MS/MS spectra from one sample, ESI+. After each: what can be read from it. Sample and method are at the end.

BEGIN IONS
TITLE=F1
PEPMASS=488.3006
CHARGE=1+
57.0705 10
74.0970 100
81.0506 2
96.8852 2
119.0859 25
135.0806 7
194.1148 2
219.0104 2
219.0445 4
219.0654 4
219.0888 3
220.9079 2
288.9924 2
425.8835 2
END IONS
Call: Tentative formulas, best first: C28H42NO6+ 0.90. If C28H42NO6+: assigned ions: 219.0654 C12H11O4+, 135.0806 C9H11O+, 119.0859 C9H11+, 74.0970 C4H12N+, 57.0705 C4H9+. RT = 261 s

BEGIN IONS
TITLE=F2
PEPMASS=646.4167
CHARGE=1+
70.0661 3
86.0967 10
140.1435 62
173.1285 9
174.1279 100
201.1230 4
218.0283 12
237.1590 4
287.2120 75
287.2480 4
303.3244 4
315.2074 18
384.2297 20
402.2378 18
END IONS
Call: Low-mass fragments fit 174.1279 C12H16N+, 173.1285 C8H17N2O2+, 140.1435 C9H18N+, 86.0967 C5H12N+. RT = 263 s

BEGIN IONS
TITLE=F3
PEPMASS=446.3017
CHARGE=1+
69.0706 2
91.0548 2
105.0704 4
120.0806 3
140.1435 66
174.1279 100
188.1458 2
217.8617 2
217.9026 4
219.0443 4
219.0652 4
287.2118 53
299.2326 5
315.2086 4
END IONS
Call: Ion formula probably C25H40N3O4+. (p = 0.85). RT = 267 s.
Peak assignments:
- 140.1435 = C9H18N+
- 174.1279 = C12H16N+
- 219.0652 = C12H11O4+
- 287.2118 = C18H27N2O+

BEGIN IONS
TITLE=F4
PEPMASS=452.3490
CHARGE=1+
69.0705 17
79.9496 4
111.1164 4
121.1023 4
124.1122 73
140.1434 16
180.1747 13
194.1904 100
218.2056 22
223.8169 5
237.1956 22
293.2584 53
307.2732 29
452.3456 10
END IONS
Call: Low-mass fragments fit 140.1434 C9H18N+, 124.1122 C8H14N+, 69.0705 C5H9+. RT = 285 s

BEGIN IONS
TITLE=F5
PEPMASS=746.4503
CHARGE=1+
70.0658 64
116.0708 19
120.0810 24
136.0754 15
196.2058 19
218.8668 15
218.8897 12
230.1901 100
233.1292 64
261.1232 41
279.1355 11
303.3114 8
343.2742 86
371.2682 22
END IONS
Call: Low-mass fragments fit 120.0810 C8H10N+, 116.0708 C5H10NO2+, 70.0658 C4H8N+. Commonly read as 120.0810 (phenylalanine immonium), 70.0658 (proline immonium), though other structures fit. RT = 287 s

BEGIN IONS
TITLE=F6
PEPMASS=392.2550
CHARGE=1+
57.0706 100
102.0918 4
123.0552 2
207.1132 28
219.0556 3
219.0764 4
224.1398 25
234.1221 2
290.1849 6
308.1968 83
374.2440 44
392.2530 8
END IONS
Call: C21H34N3O4+; most likely C21H33N3O4 as [M+H]+. No structure assigned. (p = 0.75). RT = 290 s.
Chance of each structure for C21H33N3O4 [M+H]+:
- 0.19 CC(C)(C)C(=O)Nc1cc(NC(=O)C(C)(C)C)c(O)c(NC(=O)C(C)(C)C)c1 (in silico)
- 0.81 not listed
Peak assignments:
- 57.0706 = C4H9+
- 207.1132 = C11H15N2O2+
- 224.1398 = C11H18N3O2+
- 308.1968 = C16H26N3O3+ loss of C5H8O
- 374.2440 = C21H32N3O3+ loss of H2O
- 392.2530 = C21H34N3O4+ (precursor)

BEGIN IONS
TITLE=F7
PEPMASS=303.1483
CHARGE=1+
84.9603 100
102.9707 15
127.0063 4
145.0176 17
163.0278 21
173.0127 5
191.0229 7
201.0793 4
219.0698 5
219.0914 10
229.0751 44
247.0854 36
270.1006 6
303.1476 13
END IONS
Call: Likely calcium adduct ion: CaC13H27O5+. (p = 0.76). RT = 291 s

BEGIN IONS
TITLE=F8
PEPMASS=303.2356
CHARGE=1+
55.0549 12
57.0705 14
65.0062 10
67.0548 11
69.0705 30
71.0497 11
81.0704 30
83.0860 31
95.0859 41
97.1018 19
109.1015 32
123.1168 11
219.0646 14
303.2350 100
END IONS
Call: Tentative formulas, best first: C17H35O2S+ 0.50. Low-mass fragments fit 97.1018 C7H13+, 95.0859 C7H11+, 83.0860 C6H11+, 81.0704 C6H9+, 71.0497 C4H7O+, 69.0705 C5H9+, 67.0548 C5H7+. RT = 294 s

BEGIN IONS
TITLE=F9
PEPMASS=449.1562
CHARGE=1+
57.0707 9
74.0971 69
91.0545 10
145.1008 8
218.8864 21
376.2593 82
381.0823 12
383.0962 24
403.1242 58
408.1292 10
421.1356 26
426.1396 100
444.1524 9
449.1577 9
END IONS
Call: Low-mass fragments fit 91.0545 C7H7+, 74.0971 C4H12N+. RT = 296 s

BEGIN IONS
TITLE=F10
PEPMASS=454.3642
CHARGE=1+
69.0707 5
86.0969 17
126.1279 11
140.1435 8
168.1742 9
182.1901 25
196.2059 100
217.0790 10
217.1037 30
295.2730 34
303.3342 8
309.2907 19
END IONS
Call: Low-mass fragments fit 140.1435 C9H18N+, 126.1279 C8H16N+, 86.0969 C5H12N+. Commonly read as 86.0969 (leucine or isoleucine immonium), though other structures fit. RT = 298 s

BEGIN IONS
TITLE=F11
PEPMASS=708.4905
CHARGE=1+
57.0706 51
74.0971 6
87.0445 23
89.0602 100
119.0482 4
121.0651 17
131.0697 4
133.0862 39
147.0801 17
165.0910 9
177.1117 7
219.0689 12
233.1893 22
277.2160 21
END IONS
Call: [M+NH4]+ of C36H66O12, probably Octoxynol-11, CC(C)(C)CC(C)(C)c1ccc(OCCOCCOCCOCCOCCOCCOCCOCCOCCOCCOCCO)cc1. Likely class: Benzene and substituted derivatives. (p = 0.75). RT = 301 s.
Chance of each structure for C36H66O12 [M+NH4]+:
- 0.75 Octoxynol-11, CC(C)(C)CC(C)(C)c1ccc(OCCOCCOCCOCCOCCOCCOCCOCCOCCOCCOCCO)cc1
- 0.03 CCCCCCCCc1ccc(OCCOCCOCCOCCOCCOCCOCCOCCOCCOCCOCCO)cc1
- 0.22 not listed
Peak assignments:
- 57.0706 = C4H9+ from *C(C)(C)C
- 87.0445 = C4H7O2+
- 89.0602 = C4H9O2+ from *CCOCCO
- 121.0651 = C8H9O+
- 131.0697 = C6H11O3+
- 133.0862 = C6H13O3+ from *CCOCCOCCO
- 147.0801 = C10H11O+
- 165.0910 = C10H13O2+
- 177.1117 = C8H17O4+ from *CCOCCOCCOCCO
- 219.0689 = C15H9NO+•
- 277.2160 = C18H29O2+ from *CCOCCOc1ccc(C(C)(C)CC(C)(C)C)cc1

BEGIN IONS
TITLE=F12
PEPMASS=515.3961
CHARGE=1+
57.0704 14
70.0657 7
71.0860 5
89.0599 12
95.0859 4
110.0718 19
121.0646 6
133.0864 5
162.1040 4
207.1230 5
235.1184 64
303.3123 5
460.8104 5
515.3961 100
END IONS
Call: Low-mass fragments fit 133.0864 C6H13O3+, 110.0718 C5H8N3+, 95.0859 C7H11+, 89.0599 C4H9O2+, 71.0860 C5H11+, 70.0657 C4H8N+, 57.0704 C4H9+. Commonly read as 110.0718 (histidine immonium), 89.0599 (polyethylene glycol unit), though other structures fit. RT = 302 s

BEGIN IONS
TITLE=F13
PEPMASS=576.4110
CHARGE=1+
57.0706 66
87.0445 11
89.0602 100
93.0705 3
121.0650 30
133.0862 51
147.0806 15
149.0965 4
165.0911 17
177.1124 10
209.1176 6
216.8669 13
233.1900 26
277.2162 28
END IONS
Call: [M+NH4]+ of C30H54O9; best candidate, uncertain: Anapoe-X-114, CC(C)(C)CC(C)(C)c1ccc(OCCOCCOCCOCCOCCOCCOCCOCCO)cc1. (p = 0.52). RT = 303 s.
Chance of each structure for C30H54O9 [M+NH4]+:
- 0.52 Anapoe-X-114, CC(C)(C)CC(C)(C)c1ccc(OCCOCCOCCOCCOCCOCCOCCOCCO)cc1
- 0.11 CCCCCCCCc1ccc(OCCOCCOCCOCCOCCOCCOCCOCCO)cc1
- 0.37 not listed
Peak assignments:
- 57.0706 = C4H9+
- 87.0445 = C4H7O2+
- 89.0602 = C4H9O2+
- 121.0650 = C8H9O+
- 133.0862 = C6H13O3+
- 147.0806 = C10H11O+
- 165.0911 = C10H13O2+
- 177.1124 = C8H17O4+
- 209.1176 = C12H17O3+
- 233.1900 = C16H25O+
- 277.2162 = C18H29O2+

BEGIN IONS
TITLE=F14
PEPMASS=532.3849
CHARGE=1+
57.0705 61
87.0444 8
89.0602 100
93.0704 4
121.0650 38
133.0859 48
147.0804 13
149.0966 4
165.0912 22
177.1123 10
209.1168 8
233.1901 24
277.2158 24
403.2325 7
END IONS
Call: [M+NH4]+ of C28H50O8, probably CC(C)(C)CC(C)(C)c1ccc(OCCOCCOCCOCCOCCOCCOCCO)cc1. (p = 0.78). RT = 304 s.
Chance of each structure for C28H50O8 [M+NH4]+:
- 0.78 CC(C)(C)CC(C)(C)c1ccc(OCCOCCOCCOCCOCCOCCOCCO)cc1
- 0.22 not listed
Peak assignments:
- 57.0705 = C4H9+ from *C(C)(C)C
- 87.0444 = C4H7O2+
- 93.0704 = C7H9+
- 121.0650 = C8H9O+
- 147.0804 = C10H11O+
- 149.0966 = C10H13O+
- 165.0912 = C10H13O2+
- 233.1901 = C16H25O+ from *CCOc1ccc(C(C)(C)CC(C)(C)C)cc1
- 403.2325 = C20H35O8+ from *c1ccc(OCCOCCOCCOCCOCCOCCOCCO)cc1

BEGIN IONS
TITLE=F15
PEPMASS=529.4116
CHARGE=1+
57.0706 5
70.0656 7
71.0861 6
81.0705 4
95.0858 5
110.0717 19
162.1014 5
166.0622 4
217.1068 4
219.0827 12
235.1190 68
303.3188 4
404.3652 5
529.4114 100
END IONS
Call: Low-mass fragments fit 110.0717 C5H8N3+, 95.0858 C7H11+, 81.0705 C6H9+, 71.0861 C5H11+, 70.0656 C4H8N+. Commonly read as 110.0717 (histidine immonium), though other structures fit. RT = 307 s

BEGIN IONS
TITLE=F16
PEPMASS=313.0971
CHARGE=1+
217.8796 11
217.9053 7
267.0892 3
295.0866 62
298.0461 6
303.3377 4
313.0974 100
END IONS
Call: Ion formula probably C20H13N2O2+. (p = 0.65). RT = 307 s.
Peak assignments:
- 295.0866 = C20H11N2O+ loss of H2O
- 313.0974 = C20H13N2O2+ (precursor)

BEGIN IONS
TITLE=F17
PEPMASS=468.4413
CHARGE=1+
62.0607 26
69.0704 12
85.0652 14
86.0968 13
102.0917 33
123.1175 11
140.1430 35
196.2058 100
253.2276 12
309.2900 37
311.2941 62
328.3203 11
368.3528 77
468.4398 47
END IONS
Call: Ion formula probably C29H58NO3+. (p = 0.79). RT = 309 s.
Chance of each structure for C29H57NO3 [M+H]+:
- 0.39 CCCCCCCCCCCCCCCCCC(=O)OCCN1C(C)(C)CC(O)CC1(C)C
- 0.61 not listed
Peak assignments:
- 62.0607 = C2H8NO+
- 69.0704 = C5H9+
- 85.0652 = C5H9O+
- 86.0968 = C5H12N+
- 102.0917 = C5H12NO+
- 123.1175 = C9H15+
- 140.1430 = C9H18N+
- 196.2058 = C13H26N+
- 368.3528 = C23H46NO2+
- 468.4398 = C29H58NO3+ (precursor)

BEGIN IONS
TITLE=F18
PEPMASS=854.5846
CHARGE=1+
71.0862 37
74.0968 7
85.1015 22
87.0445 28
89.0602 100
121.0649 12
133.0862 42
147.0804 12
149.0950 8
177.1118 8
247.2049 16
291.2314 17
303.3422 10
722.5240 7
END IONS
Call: Tentatively CCCCCCCCCc1ccc(OCCOCCOCCOCCOCCOCCOCCOCCOCCOCCOCCOCCOCCOCCO)cc1 or a related isomer (C43H80O15, [M+NH4]+). (p = 0.52). RT = 309 s.
Chance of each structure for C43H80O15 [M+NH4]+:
- 0.33 CCCCCCCCCc1ccc(OCCOCCOCCOCCOCCOCCOCCOCCOCCOCCOCCOCCOCCOCCO)cc1
- 0.06 CCC(C)CCC(CC)c1ccc(OCCOCCOCCOCCOCCOCCOCCOCCOCCOCCOCCOCCOCCOCCO)cc1
- 0.04 CCCCCCC(C)(C)c1ccc(OCCOCCOCCOCCOCCOCCOCCOCCOCCOCCOCCOCCOCCOCCO)cc1
- 0.57 not listed
Peak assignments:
- 71.0862 = C5H11+
- 85.1015 = C6H13+
- 87.0445 = C4H7O2+
- 89.0602 = C4H9O2+
- 121.0649 = C8H9O+
- 133.0862 = C6H13O3+
- 147.0804 = C10H11O+
- 177.1118 = C8H17O4+
- 722.5240 = C41H72NO9+

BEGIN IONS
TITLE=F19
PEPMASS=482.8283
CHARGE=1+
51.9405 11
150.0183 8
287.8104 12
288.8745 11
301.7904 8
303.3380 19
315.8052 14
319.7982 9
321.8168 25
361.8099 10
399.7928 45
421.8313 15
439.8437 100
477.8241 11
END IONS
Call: Likely inorganic or metal-containing ion. (p = 0.80). RT = 310 s

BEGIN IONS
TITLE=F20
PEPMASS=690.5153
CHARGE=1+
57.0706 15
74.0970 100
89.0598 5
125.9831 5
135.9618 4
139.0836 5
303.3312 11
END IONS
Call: Ion formula probably C34H74NO12+. What was isolated is the M+2 isotope of that ion. (p = 0.51). RT = 313 s

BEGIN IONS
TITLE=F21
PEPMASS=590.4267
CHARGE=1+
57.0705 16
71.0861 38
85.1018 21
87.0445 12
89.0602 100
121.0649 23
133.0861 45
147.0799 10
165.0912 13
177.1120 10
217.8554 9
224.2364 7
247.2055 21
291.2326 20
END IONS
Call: Tentatively CCCCCCCCCc1ccc(OCCOCCOCCOCCOCCOCCOCCOCCO)cc1 or a related isomer (C31H56O9, [M+NH4]+). (p = 0.53). RT = 313 s.
Chance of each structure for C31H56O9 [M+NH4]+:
- 0.42 CCCCCCCCCc1ccc(OCCOCCOCCOCCOCCOCCOCCOCCO)cc1
- 0.07 CCCCCCC(C)(C)c1ccc(OCCOCCOCCOCCOCCOCCOCCOCCO)cc1
- 0.03 CCC(C)CCC(CC)c1ccc(OCCOCCOCCOCCOCCOCCOCCOCCO)cc1
- 0.48 not listed
Peak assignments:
- 57.0705 = C4H9+
- 71.0861 = C5H11+
- 85.1018 = C6H13+
- 87.0445 = C4H7O2+
- 121.0649 = C8H9O+
- 147.0799 = C10H11O+
- 165.0912 = C10H13O2+
- 247.2055 = C17H27O+
- 291.2326 = C19H31O2+

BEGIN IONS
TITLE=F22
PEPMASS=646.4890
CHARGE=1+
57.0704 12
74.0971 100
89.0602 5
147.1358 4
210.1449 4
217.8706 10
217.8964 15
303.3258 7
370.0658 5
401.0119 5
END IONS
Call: Ion formula probably C32H70NO11+. What was isolated is the M+2 isotope of that ion. (p = 0.69). RT = 314 s

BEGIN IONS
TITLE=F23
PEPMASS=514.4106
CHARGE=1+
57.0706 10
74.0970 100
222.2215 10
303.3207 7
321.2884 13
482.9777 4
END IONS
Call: Tentative formulas, best first: C29H56NO6+ 0.47. Low-mass fragments fit 74.0970 C4H12N+. RT = 315 s

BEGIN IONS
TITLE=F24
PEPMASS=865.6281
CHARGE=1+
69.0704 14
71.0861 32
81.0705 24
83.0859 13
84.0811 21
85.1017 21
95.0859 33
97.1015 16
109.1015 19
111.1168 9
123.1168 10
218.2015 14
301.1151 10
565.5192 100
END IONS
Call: Ion formula probably C42H90NO16+. What was isolated is the M+1 isotope of that ion. (p = 0.64). RT = 319 s

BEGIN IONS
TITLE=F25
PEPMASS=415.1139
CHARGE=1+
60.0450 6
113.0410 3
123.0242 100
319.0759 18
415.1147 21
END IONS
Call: C26H17F2O3+; most likely C26H16F2O3 as [M+H]+. No structure assigned. Likely class: Benzene and substituted derivatives. This scan alone may not settle the call. (p = 0.78). RT = 319 s.
Chance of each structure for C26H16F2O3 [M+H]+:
- 0.33 O=C(c1ccc(F)cc1)c1ccc(Oc2ccc(C(=O)c3ccc(F)cc3)cc2)cc1
- 0.05 O=C(c1ccc(Oc2ccc(C(=O)c3ccccc3F)cc2)cc1)c1ccccc1F
- 0.05 O=C(c1ccc(Oc2ccc(C(=O)c3cccc(F)c3)cc2)cc1)c1cccc(F)c1
- 0.57 not listed

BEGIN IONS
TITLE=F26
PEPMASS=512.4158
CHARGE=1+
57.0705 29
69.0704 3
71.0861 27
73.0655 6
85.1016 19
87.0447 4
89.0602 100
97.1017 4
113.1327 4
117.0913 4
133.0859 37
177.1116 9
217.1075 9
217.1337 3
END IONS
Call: Tentatively Dodecylheptaglycol, CCCCCCCCCCCCOCCOCCOCCOCCOCCOCCOCCO or a related isomer (C26H54O8, [M+NH4]+). Likely class: Organooxygen compounds. (p = 0.53). RT = 319 s.
Chance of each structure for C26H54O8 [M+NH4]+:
- 0.53 Dodecylheptaglycol, CCCCCCCCCCCCOCCOCCOCCOCCOCCOCCOCCO
- 0.47 not listed
Peak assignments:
- 57.0705 = C4H9+
- 71.0861 = C5H11+
- 73.0655 = C4H9O+
- 85.1016 = C6H13+
- 87.0447 = C4H7O2+
- 89.0602 = C4H9O2+
- 117.0913 = C6H13O2+
- 133.0859 = C6H13O3+
- 217.1075 = C10H17O5+

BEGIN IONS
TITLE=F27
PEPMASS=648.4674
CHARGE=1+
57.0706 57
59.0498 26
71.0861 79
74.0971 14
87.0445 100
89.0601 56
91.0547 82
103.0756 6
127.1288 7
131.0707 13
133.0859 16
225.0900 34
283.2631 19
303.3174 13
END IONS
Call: C34H66NO10+; most likely C34H62O10 as [M+NH4]+. No structure assigned. This scan alone may not settle the call. (p = 0.85). RT = 323 s.
Chance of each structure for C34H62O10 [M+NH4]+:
- 0.12 CCCCCCCCCCc1ccc(OCCOCCOCCOCCOCCOCCOCCOCCOCCO)cc1 (in silico)
- 0.88 not listed
Peak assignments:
- 57.0706 = C4H9+
- 59.0498 = C3H7O+
- 71.0861 = C5H11+
- 87.0445 = C4H7O2+
- 91.0547 = C7H7+
- 103.0756 = C5H11O2+
- 131.0707 = C6H11O3+
- 283.2631 = C18H35O2+

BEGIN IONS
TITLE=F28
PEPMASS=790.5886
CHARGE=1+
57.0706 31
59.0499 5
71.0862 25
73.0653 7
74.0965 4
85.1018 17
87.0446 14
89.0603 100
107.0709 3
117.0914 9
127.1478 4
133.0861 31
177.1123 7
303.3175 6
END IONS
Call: C39H84NO14+; most likely C39H80O14 as [M+NH4]+. No structure assigned. (p = 0.88). RT = 323 s.
Chance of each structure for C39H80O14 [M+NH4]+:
- 0.26 CCCCCCCCCCCCCOCCOCCOCCOCCOCCOCCOCCOCCOCCOCCOCCOCCOCCO
- 0.05 CC(C)CCCCCCCCCCOCCOCCOCCOCCOCCOCCOCCOCCOCCOCCOCCOCCOCCO
- 0.69 not listed
Peak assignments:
- 57.0706 = C4H9+
- 59.0499 = C3H7O+
- 71.0862 = C5H11+
- 73.0653 = C4H9O+
- 85.1018 = C6H13+
- 87.0446 = C4H7O2+
- 89.0603 = C4H9O2+
- 117.0914 = C6H13O2+
- 133.0861 = C6H13O3+
- 177.1123 = C8H17O4+

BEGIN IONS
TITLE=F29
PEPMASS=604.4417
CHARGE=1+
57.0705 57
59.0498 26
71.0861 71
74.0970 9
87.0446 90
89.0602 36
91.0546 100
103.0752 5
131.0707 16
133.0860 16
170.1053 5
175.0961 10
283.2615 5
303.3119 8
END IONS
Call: C32H62NO9+; most likely C32H58O9 as [M+NH4]+. No structure assigned. This scan alone may not settle the call. (p = 0.86). RT = 324 s.
Chance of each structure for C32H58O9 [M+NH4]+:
- 0.12 CCCCCCCCCCc1ccc(OCCOCCOCCOCCOCCOCCOCCOCCO)cc1 (in silico)
- 0.88 not listed
Peak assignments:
- 57.0705 = C4H9+
- 59.0498 = C3H7O+
- 71.0861 = C5H11+
- 87.0446 = C4H7O2+
- 91.0546 = C7H7+
- 103.0752 = C5H11O2+
- 131.0707 = C6H11O3+
- 175.0961 = C8H15O4+

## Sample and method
Source: Staphylococcus
Acquired on: Q Exactive HF
Preparation in this study: Butanol extraction of culture supernatant; LC-MS/MS on Q Exactive HF.
Medium: TSB
Project: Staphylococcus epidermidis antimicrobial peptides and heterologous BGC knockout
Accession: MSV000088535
